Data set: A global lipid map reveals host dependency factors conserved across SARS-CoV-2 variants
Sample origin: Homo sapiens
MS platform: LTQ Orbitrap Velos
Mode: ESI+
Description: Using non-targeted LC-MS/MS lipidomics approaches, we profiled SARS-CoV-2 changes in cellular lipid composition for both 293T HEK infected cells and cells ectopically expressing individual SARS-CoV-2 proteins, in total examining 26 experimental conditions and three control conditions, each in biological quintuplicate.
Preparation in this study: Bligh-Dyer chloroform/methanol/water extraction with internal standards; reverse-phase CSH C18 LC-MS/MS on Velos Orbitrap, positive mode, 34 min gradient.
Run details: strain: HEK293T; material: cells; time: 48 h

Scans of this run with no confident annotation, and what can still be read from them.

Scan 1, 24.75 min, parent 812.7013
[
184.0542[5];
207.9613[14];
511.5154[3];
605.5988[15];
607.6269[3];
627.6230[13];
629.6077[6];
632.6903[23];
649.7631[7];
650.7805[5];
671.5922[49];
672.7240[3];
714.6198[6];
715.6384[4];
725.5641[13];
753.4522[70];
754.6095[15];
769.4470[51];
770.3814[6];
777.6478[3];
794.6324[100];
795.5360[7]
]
Ion formula C48H94NO8+; adduct and structure open. A better scan would help confirm this. Some main peaks are unassigned, so the spectrum may be mixed.

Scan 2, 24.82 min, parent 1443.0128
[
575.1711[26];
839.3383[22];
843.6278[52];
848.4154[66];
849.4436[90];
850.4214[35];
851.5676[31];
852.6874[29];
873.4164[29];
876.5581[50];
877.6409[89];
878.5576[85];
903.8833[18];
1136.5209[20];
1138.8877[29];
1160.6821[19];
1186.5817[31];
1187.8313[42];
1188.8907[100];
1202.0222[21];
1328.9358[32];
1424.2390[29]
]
Best ion formula, uncertain: C79H146NO17P2+. Some main peaks are unassigned, so the spectrum may be mixed.

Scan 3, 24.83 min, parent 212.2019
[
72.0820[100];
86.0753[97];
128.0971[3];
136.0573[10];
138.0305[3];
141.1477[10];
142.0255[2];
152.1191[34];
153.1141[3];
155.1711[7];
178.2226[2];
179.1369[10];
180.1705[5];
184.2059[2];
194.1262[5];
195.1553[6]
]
Best ion formula, uncertain: C13H26NO+.

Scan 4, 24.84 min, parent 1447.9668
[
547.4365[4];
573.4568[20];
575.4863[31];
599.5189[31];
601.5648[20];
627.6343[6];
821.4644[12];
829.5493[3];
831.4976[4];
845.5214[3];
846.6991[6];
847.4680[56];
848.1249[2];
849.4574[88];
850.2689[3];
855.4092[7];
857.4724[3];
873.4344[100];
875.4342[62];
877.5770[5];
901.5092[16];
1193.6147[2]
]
Best ion formula, uncertain: C79H142NaO17P2+. This ion alone may not settle the call. Some main peaks are unassigned, so the spectrum may be mixed.

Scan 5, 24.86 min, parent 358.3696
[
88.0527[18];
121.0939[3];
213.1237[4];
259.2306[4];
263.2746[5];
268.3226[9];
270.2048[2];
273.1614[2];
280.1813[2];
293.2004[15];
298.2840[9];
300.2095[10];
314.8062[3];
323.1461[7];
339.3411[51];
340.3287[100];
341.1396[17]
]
Best ion formula, uncertain: C22H48NO2+.

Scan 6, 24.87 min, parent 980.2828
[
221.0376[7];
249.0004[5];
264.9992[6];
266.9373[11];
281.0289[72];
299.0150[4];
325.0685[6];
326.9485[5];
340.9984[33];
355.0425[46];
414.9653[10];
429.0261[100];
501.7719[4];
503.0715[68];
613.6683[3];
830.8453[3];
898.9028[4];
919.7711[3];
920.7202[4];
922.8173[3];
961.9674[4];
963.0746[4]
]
Reads as siloxane background ion. A better scan would help confirm this. Confidence 0.93.

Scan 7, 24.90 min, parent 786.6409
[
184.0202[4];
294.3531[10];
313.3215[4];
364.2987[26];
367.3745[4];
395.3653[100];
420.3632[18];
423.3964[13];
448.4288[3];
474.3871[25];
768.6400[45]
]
Best ion formula, uncertain: C45H89NO7P+.

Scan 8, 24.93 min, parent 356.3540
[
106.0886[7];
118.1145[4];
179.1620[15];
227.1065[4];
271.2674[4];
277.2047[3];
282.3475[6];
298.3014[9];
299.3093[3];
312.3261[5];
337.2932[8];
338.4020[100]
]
Ion formula C22H46NO2+; adduct and structure open. Some main peaks are unassigned, so the spectrum may be mixed.

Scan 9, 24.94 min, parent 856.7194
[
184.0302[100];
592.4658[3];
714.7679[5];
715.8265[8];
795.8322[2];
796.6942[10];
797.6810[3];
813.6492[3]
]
Best ion formula, uncertain: C50H99NO7P+. A better scan would help confirm this. Confidence 0.72.
Assigned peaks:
  184.0302: C8H9O3P+•

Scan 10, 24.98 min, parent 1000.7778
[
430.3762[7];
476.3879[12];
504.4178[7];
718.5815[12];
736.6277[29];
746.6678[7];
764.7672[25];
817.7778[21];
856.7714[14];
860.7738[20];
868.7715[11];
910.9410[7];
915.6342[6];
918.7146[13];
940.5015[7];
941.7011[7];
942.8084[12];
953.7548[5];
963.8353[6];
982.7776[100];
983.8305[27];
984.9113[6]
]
Best ion formula, uncertain: C60H107NO8P+.

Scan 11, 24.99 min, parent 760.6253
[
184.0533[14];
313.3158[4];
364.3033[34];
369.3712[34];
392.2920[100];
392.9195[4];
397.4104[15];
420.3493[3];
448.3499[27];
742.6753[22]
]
Best ion formula, uncertain: C43H87NO7P+. A better scan would help confirm this.

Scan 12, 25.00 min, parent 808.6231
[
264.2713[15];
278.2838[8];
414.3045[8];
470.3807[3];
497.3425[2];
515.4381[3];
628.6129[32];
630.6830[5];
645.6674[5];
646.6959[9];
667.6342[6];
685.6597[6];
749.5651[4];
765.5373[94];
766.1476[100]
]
Best ion formula, uncertain: C47H87NO7P+. A better scan would help confirm this. Some main peaks are unassigned, so the spectrum may be mixed.

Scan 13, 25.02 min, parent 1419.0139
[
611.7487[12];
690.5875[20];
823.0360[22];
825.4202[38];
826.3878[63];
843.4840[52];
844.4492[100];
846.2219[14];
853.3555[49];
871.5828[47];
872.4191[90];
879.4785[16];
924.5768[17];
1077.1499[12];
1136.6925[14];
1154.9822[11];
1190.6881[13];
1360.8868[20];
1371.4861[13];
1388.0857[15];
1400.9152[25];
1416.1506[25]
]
Best ion formula, uncertain: C77H146NO17P2+. Some main peaks are unassigned, so the spectrum may be mixed.

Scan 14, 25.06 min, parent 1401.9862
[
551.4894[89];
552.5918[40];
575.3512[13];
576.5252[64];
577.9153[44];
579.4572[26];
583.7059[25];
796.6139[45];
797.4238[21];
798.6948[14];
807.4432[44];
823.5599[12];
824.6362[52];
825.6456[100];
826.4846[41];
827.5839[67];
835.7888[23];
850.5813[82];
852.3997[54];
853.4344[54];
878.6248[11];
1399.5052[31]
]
Best ion formula, uncertain: C77H143O17P2+. This ion alone may not settle the call. Some main peaks are unassigned, so the spectrum may be mixed.

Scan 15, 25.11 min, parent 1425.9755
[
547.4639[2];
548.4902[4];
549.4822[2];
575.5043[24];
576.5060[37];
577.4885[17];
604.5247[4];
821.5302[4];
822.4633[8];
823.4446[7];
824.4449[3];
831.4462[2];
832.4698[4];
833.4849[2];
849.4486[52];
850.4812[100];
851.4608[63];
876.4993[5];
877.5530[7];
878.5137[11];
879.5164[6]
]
Best ion formula, uncertain: C77H142NaO17P2+. The selected precursor is its M+2 isotope peak.

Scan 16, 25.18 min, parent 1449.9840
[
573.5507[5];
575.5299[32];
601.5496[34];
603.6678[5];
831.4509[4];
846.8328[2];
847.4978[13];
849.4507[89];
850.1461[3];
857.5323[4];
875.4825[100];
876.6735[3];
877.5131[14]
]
Best ion formula, uncertain: C79H144NaO17P2+. This ion alone may not settle the call. Some main peaks are unassigned, so the spectrum may be mixed.

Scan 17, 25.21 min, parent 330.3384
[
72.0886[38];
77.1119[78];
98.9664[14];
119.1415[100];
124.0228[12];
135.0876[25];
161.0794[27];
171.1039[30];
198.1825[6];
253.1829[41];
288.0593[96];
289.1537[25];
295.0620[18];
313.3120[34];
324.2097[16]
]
Ion formula C20H44NO2+; adduct and structure open. Some main peaks are unassigned, so the spectrum may be mixed.

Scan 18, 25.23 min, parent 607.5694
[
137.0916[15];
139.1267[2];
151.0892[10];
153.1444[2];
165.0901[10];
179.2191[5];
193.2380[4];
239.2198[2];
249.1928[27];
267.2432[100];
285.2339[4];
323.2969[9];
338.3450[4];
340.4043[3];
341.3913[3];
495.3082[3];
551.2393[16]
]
Ion formula C39H75O4+; adduct and structure open. A better scan would help confirm this. Some main peaks are unassigned, so the spectrum may be mixed.

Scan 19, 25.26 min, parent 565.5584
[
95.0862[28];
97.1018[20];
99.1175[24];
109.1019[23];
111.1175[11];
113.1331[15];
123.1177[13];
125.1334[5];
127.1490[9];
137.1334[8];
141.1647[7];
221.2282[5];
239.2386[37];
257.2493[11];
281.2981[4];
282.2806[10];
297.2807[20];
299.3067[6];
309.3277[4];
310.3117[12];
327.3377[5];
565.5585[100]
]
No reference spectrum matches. Tentative formulas, best first: C37H73O3+ 0.77. Top candidate: [M+H]+ of C37H72O3. If C37H73O3+: fragment formulas: 297.2807 C19H37O2+, 257.2493 C16H33O2+, 239.2386 C16H31O+, 221.2282 C16H29+, 141.1647 C10H21+, 137.1334 C10H17+, 127.1490 C9H19+, 125.1334 C9H17+, 123.1177 C9H15+, 113.1331 C8H17+, 111.1175 C8H15+, 109.1019 C8H13+, 99.1175 C7H15+, 97.1018 C7H13+, 95.0862 C7H11+.

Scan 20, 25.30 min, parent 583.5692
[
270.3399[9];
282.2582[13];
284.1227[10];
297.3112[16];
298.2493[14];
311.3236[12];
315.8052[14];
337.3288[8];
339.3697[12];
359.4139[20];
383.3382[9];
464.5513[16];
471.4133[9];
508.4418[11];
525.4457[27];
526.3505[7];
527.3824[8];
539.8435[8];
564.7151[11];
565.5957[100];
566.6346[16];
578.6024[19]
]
Ion formula C37H75O4+; adduct and structure open. A better scan would help confirm this. Some main peaks are unassigned, so the spectrum may be mixed.

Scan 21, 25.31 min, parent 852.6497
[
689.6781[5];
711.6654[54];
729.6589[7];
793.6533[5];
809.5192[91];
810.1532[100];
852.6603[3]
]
Ion formula C47H92NNaO8P+; adduct and structure open. A better scan would help confirm this. Some main peaks are unassigned, so the spectrum may be mixed.

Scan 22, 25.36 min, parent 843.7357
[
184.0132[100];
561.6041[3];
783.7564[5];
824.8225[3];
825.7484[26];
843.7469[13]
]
Best ion formula, uncertain: C49H100N2O6P+. A better scan would help confirm this.
